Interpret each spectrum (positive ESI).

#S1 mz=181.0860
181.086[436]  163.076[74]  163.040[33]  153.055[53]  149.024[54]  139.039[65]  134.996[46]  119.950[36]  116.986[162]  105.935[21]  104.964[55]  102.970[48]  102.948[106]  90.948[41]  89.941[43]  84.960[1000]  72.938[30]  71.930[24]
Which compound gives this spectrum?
Ion formula C10H13O3+; adduct and structure open. A better scan would help confirm this. Much of the strong signal is not assigned to this ion. The spectrum may be mixed. Observed at 11.8 min. Collision energy 32.

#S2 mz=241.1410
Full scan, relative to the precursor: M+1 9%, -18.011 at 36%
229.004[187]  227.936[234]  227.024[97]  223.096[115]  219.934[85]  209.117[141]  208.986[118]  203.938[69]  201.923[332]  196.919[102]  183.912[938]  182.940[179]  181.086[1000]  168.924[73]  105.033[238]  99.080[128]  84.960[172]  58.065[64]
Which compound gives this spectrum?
Small ions: 99.080 C6H11O+, 58.065 C3H8N+. No confident formula. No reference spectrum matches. Observed at 11.8 min. Collision energy 32.

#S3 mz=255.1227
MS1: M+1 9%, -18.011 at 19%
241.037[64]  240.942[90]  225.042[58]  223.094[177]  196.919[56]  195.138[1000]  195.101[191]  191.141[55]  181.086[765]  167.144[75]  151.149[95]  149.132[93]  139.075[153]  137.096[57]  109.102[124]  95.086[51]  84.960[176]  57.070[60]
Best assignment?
C13H19O5+; most likely C13H18O5 as [M+H]+. No structure assigned. A better scan would help confirm this. Observed at 11.8 min. Collision energy 32.
Peak formulas, by exact mass: 195.101: C11H15O3+ loss of C2H4O2; 181.086: C10H13O3+ loss of C3H6O2; 149.132: C11H17+; 139.075: C8H11O2+; 137.096: C9H13O+; 109.102: C8H13+; 95.086: C7H11+; 57.070: C4H9+

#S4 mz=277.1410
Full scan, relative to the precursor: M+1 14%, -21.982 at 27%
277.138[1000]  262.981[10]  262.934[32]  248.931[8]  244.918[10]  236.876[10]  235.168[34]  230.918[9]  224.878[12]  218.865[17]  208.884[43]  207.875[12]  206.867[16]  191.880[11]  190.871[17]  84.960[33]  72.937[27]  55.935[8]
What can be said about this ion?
Reads as inorganic or metal-containing ion. Observed at 11.8 min. Collision energy 32.

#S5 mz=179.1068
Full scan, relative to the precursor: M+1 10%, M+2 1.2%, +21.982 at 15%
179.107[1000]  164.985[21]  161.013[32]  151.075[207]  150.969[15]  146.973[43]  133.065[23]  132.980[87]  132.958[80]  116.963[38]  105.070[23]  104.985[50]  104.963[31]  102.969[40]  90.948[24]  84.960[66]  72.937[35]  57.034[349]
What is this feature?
C11H15O2+; most likely C11H14O2 as [M+H]+. No structure assigned. Observed at 11.8 min. Collision energy 32.
Possible structures for C11H14O2 [M+H]+ (probability): 1-(4-ethoxyphenyl)propan-1-one, CCOc1ccc(C(=O)CC)cc1 0.19; other 0.81
Peak formulas, by exact mass: 179.107: precursor; 151.075: C9H11O2+ loss of C2H4; 133.065: C9H9O+ loss of C2H6O; 105.070: C8H9+ loss of C3H6O2; 57.034: C3H5O+

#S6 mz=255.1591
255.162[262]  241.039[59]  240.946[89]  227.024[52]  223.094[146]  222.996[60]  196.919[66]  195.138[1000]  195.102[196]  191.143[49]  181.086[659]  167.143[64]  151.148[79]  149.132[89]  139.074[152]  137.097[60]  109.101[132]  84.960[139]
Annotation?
Tentative composition C14H23O4+. The spectrum may be mixed. Observed at 11.8 min. Collision energy 32.
Peak formulas, by exact mass: 195.138: C12H19O2+ loss of C2H4O2; 195.102: C11H15O3+ loss of C3H8O; 191.143: C13H19O+ loss of CH2O2 + H2O; 181.086: C10H13O3+ loss of C4H10O; 167.143: C11H19O+ loss of C3H4O3; 151.148: C11H19+; 149.132: C11H17+; 137.097: C9H13O+; 109.101: C8H13+

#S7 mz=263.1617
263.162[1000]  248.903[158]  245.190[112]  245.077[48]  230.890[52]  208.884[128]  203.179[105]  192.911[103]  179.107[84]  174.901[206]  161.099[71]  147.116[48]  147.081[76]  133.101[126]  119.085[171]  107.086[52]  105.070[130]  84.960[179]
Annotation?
Reads as inorganic or metal-containing ion. A better scan would help confirm this. The spectrum may be mixed. Observed at 11.8 min. Collision energy 32.

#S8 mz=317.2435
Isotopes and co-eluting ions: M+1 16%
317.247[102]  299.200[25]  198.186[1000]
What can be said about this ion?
Tentative composition C16H33N2O4+. Observed at 11.8 min. Collision energy 32.
Possible structures for C16H32N2O4 [M+H]+ (probability): 2-[2-(decanoylamino)ethyl-(2-hydroxyethyl)amino]acetic acid, CCCCCCCCCC(=O)NCCN(CCO)CC(=O)O 0.24; other 0.76
Peak formulas, by exact mass: 317.247: precursor; 198.186: C12H24NO+

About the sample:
Source: Homo sapiens
Instrument: Thermo Q Exactive HF-X Orbitrap
Preparation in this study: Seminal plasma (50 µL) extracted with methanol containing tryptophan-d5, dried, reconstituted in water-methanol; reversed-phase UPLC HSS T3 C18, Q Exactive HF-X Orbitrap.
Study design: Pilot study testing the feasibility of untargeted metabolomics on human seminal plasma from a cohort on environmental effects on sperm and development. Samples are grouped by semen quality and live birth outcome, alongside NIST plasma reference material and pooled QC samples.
Birth outcome: Not-live birth
Material: seminal plasma
Clinical group: low semen quality
Study: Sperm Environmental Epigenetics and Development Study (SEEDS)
